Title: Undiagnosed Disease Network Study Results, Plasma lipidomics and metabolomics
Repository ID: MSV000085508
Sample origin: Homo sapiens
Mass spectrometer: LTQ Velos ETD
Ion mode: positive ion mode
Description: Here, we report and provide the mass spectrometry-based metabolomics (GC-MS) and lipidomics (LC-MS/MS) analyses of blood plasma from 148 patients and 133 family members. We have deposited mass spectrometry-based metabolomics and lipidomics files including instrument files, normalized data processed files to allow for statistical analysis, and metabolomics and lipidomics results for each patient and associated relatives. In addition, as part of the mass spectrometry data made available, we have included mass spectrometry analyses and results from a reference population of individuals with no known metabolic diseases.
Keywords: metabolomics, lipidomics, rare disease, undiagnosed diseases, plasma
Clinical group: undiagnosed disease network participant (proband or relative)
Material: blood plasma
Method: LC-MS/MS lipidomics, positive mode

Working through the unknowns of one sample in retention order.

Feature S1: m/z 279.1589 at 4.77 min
{"peaks": [[149.0236, 100.0, "C8H5O3+"], [189.0196, 2.9], [211.9130, 4.0], [223.0760, 3.9], [227.9270, 2.2], [229.9241, 38.9], [239.9030, 5.5], [239.9217, 17.1], [249.9041, 5.7], [260.8618, 2.1]]}
Assignment: Likely Dibutyl phthalate, CCCCOC(=O)c1ccccc1C(=O)OCCCC or a close isomer (C16H22O4, [M+H]+).
Chance of each structure for C16H22O4 [M+H]+: Dibutyl phthalate, CCCCOC(=O)c1ccccc1C(=O)OCCCC 0.71; none of these 0.29

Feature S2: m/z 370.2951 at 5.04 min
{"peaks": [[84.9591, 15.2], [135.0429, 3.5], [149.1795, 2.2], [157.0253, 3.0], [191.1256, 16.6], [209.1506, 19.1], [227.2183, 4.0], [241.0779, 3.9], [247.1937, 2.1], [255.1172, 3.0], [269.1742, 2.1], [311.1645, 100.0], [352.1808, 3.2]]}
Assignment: Ion formula probably C21H40NO4+. This scan alone may not settle the call. Much of the strong signal is not assigned to this ion.

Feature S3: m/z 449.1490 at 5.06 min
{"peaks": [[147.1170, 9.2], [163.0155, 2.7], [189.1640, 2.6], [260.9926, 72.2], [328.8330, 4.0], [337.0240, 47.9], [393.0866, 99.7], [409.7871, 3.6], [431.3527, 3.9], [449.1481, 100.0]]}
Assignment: Mass differences fit C4H8 to 393.0866. By mass alone: 147.1170 C11H15+. Ranked ion formulas (unconfirmed): C19H31O8P2+ 0.16.

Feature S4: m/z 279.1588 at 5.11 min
{"peaks": [[149.0233, 100.0, "C8H5O3+"], [211.9134, 2.7], [229.9238, 30.7], [239.9023, 3.8], [239.9216, 11.5], [249.9045, 4.2]]}
Assignment: [M+H]+ of C16H22O4; a weak lead is Dibutyl phthalate, CCCCOC(=O)c1ccccc1C(=O)OCCCC or something close to it.
Chance of each structure for C16H22O4 [M+H]+: Dibutyl phthalate, CCCCOC(=O)c1ccccc1C(=O)OCCCC 0.70; none of these 0.30

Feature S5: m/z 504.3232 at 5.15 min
{"peaks": [[319.1089, 6.9, "C17H20O4P+"], [375.1722, 100.0, "C21H28O4P+"], [431.2345, 72.2, "C25H36O4P+ (loss of C4H11N)"], [487.2973, 23.3, "C29H44O4P+ (loss of NH3)"]]}
Assignment: Ion formula probably C29H47NO4P+.
Chance of each structure for C29H43O4P [M+NH4]+: CC(C)(C)c1cc2c(c(C(C)(C)C)c1)OP(=O)(O)Oc1c(cc(C(C)(C)C)cc1C(C)(C)C)C2 0.47; none of these 0.53

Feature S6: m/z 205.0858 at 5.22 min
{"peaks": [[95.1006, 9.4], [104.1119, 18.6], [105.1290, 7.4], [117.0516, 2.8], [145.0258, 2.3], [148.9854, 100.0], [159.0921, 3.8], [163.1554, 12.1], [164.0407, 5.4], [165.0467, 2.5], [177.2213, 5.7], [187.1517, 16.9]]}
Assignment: Ion formula probably C12H13O3+. This scan alone may not settle the call. Much of the strong signal is not assigned to this ion.

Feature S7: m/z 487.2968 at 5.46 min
{"peaks": [[319.1094, 18.6, "C17H20O4P+"], [375.1723, 100.0, "C21H28O4P+"], [431.2346, 15.4, "C25H36O4P+ (loss of C4H8)"]]}
Assignment: Tentatively CC(C)(C)c1cc2c(c(C(C)(C)C)c1)OP(=O)(O)Oc1c(cc(C(C)(C)C)cc1C(C)(C)C)C2 (C29H43O4P, [M+H]+). Class: Organic phosphoric acids and derivatives.
Chance of each structure for C29H43O4P [M+H]+: CC(C)(C)c1cc2c(c(C(C)(C)C)c1)OP(=O)(O)Oc1c(cc(C(C)(C)C)cc1C(C)(C)C)C2 0.53; CC(C)(C)c1ccc2c(C(C)(C)C)c1Cc1c(C(C)(C)C)ccc(c1C(C)(C)C)OP(=O)(O)O2 0.04; COP1(=O)Oc2c(cc(C(C)(C)C)cc2C(C)(C)C)-c2cc(C(C)(C)C)cc(C(C)(C)C)c2O1 0.04; CC(C)(C)c1cc2c(c(C(C)(C)C)c1)Cc1c(cc(C(C)(C)C)cc1C(C)(C)C)OP(=O)(O)O2 0.04; none of these 0.35

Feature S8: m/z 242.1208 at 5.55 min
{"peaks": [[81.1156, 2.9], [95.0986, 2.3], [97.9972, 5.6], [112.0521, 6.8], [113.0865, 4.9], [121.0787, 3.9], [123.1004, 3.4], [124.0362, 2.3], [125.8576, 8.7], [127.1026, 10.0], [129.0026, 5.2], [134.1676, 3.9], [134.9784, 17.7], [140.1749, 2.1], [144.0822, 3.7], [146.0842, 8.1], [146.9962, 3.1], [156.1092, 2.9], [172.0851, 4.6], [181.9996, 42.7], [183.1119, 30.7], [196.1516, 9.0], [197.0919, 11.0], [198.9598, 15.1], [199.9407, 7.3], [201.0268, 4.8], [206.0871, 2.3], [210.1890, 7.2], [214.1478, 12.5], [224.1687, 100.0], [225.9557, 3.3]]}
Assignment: Ion formula probably C12H20NO2S+. This scan alone may not settle the call. Much of the strong signal is not assigned to this ion.
